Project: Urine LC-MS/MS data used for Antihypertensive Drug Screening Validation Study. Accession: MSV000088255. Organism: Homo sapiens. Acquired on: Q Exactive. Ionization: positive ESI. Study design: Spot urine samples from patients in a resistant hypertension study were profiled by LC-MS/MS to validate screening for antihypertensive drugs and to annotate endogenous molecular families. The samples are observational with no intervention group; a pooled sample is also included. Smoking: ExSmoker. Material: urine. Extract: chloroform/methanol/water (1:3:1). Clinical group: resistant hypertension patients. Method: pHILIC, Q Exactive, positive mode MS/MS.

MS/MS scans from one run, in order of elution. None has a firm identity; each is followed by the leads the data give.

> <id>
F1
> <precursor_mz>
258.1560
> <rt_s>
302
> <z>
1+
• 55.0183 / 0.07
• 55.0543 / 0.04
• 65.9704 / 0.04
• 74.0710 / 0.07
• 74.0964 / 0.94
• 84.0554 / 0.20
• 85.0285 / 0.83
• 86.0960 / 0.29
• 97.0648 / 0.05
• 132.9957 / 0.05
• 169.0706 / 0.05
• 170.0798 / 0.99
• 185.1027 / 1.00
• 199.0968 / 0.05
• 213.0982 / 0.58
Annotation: Low-mass fragments fit 97.0648 C6H9O+, 86.0960 C5H12N+, 84.0554 C3H6N3+, 74.0964 C4H12N+, 74.0710 C2H8N3+, 55.0183 C3H3O+.

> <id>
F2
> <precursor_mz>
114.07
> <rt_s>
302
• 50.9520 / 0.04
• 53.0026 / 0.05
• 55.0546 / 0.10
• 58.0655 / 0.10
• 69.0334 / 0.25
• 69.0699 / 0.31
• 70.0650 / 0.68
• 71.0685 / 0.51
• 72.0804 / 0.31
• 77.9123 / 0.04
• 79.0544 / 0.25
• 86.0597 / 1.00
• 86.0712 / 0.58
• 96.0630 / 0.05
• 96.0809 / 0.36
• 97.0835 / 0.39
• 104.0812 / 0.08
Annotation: No annotation.

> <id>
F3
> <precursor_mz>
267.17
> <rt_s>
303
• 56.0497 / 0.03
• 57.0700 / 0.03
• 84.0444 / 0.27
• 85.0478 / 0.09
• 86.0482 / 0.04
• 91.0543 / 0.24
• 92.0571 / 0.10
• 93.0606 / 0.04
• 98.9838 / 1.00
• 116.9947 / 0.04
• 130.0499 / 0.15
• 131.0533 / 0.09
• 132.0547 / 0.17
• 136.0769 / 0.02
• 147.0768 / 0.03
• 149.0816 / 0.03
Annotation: Low-mass fragments fit 130.0499 C5H8NO3+, 91.0543 C7H7+, 84.0444 C4H6NO+.

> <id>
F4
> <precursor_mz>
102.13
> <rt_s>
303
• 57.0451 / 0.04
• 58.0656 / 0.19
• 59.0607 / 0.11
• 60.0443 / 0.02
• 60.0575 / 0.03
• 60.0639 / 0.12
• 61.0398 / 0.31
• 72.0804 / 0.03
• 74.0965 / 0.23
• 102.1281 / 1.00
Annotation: Low-mass fragments fit 58.0656 C3H8N+.

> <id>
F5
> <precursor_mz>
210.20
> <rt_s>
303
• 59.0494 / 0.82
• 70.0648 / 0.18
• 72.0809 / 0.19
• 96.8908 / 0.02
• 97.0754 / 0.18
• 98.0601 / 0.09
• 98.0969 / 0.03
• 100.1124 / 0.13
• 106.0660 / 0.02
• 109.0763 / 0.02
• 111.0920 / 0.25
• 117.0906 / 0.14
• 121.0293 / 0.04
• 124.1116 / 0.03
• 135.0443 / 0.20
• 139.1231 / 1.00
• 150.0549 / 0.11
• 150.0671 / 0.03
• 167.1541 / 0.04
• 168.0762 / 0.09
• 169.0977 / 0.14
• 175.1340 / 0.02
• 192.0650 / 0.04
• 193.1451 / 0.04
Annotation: Unassigned.

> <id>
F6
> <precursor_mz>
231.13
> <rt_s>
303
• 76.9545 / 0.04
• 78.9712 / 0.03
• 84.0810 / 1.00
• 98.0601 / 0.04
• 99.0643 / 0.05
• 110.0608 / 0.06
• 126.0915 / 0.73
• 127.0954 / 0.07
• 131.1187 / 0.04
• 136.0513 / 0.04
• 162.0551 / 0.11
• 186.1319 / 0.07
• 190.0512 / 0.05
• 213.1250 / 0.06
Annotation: Unknown.

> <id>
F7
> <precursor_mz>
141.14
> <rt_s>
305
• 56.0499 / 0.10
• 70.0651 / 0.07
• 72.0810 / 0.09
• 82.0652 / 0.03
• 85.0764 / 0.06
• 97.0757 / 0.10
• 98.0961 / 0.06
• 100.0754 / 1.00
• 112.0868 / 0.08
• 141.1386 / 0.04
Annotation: Low-mass fragments fit 98.0961 C6H12N+, 97.0757 C5H9N2+, 85.0764 C4H9N2+, 72.0810 C4H10N+, 70.0651 C4H8N+, 56.0499 C3H6N+.

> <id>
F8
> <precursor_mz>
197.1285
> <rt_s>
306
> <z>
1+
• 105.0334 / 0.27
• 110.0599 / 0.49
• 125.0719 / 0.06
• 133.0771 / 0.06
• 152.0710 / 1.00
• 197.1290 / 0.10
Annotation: Low-mass fragments fit 152.0710 C8H10NO2+, 110.0599 C6H8NO+.

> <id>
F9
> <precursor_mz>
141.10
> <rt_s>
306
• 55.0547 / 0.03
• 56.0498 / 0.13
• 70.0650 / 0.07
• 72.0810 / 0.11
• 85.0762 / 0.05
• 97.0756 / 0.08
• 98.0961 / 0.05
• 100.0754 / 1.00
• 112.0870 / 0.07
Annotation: Low-mass fragments fit 112.0870 C5H10N3+, 100.0754 C5H10NO+, 97.0756 C5H9N2+, 72.0810 C4H10N+.

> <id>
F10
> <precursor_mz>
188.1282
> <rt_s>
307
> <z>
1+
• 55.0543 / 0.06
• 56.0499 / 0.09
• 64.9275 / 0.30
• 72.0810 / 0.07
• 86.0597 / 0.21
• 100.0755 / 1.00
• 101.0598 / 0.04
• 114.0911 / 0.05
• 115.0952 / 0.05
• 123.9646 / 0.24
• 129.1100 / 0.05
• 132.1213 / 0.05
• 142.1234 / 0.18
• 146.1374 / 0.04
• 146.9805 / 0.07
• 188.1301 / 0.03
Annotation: Low-mass fragments fit 100.0755 C5H10NO+, 86.0597 C4H8NO+, 72.0810 C4H10N+, 56.0499 C3H6N+, 55.0543 C4H7+.

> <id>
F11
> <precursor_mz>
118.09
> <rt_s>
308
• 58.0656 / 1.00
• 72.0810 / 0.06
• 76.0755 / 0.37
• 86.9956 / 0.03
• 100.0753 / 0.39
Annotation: Unknown.

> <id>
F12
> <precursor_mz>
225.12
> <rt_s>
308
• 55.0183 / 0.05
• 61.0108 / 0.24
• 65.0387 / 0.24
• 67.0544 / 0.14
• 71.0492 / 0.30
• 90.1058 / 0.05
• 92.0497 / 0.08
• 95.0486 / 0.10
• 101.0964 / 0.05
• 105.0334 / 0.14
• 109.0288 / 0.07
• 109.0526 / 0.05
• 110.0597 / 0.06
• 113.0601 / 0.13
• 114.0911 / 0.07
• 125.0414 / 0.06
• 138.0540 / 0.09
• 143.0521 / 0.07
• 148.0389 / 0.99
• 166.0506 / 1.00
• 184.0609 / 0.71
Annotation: Low-mass fragments fit 114.0911 C6H12NO+, 113.0601 C6H9O2+, 101.0964 C6H13O+, 71.0492 C4H7O+, 67.0544 C5H7+, 55.0183 C3H3O+.

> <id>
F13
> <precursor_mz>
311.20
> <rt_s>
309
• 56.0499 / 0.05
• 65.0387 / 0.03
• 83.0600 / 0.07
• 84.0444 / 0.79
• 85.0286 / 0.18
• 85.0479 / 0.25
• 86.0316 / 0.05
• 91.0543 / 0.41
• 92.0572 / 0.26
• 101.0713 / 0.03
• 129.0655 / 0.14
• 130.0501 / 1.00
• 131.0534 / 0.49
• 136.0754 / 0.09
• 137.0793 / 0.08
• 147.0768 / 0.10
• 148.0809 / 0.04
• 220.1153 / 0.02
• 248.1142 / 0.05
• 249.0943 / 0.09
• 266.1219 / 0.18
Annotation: Low-mass fragments fit 91.0543 C7H7+, 85.0286 C4H5O2+, 84.0444 C4H6NO+, 83.0600 C4H7N2+.

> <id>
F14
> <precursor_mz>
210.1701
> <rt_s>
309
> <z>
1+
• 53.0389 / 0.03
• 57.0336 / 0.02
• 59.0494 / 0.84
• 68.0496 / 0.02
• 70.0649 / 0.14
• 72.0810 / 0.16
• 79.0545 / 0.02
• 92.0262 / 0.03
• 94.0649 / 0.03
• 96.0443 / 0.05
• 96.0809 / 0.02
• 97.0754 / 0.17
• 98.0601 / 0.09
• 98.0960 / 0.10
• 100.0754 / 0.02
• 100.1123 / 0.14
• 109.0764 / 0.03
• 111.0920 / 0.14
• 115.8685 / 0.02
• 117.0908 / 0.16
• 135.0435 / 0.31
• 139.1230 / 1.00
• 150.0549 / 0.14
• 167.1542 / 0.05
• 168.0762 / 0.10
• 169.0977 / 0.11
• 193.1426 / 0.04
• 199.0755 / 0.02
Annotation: Low-mass fragments fit 167.1542 C10H19N2+, 139.1230 C8H15N2+, 111.0920 C6H11N2+.

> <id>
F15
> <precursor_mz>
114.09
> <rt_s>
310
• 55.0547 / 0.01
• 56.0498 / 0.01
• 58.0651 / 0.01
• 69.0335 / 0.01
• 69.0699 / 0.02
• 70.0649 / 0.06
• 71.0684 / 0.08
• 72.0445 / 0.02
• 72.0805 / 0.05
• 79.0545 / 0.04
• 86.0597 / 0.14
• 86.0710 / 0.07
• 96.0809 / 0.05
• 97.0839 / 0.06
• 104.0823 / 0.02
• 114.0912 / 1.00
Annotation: Low-mass fragments fit 96.0809 C6H10N+, 86.0710 C3H8N3+, 86.0597 C4H8NO+, 72.0805 C4H10N+, 72.0445 C3H6NO+, 70.0649 C4H8N+, 69.0699 C5H9+, 69.0335 C4H5O+, 58.0651 C3H8N+, 56.0498 C3H6N+, 55.0547 C4H7+.

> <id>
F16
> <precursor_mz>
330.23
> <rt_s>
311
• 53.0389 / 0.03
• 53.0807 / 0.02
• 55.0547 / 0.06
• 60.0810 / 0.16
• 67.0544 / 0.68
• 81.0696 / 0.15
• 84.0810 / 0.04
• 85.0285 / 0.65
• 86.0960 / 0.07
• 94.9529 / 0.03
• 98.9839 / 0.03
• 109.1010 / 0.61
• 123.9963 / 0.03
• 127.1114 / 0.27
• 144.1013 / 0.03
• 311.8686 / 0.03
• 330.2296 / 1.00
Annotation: Low-mass fragments fit 127.1114 C8H15O+, 109.1010 C8H13+, 86.0960 C5H12N+, 85.0285 C4H5O2+, 84.0810 C5H10N+, 81.0696 C6H9+, 67.0544 C5H7+, 60.0810 C3H10N+, 55.0547 C4H7+.

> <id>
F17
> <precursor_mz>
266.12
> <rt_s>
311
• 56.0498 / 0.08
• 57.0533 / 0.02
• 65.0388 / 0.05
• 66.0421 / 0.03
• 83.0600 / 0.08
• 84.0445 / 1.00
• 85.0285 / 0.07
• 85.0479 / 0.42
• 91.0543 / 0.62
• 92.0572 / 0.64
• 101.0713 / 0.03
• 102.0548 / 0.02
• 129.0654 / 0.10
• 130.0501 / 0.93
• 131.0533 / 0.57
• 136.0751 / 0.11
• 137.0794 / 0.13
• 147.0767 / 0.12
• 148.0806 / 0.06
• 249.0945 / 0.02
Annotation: Low-mass fragments fit 129.0654 C5H9N2O2+, 91.0543 C7H7+, 85.0285 C4H5O2+, 84.0445 C4H6NO+, 83.0600 C4H7N2+, 56.0498 C3H6N+.

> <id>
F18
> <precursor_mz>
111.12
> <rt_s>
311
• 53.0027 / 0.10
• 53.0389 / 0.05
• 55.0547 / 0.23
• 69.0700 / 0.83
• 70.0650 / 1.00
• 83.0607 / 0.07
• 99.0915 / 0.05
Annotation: Not annotated.

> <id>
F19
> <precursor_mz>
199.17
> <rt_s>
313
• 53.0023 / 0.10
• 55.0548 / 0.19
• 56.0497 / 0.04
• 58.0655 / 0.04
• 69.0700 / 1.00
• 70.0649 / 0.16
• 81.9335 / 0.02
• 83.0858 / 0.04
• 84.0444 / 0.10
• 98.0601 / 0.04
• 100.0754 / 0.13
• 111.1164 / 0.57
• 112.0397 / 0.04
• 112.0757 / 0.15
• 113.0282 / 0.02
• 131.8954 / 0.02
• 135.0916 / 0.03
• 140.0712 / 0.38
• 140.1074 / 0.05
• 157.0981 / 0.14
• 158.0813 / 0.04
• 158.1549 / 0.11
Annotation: Low-mass fragments fit 111.1164 C8H15+, 69.0700 C5H9+, 55.0548 C4H7+.
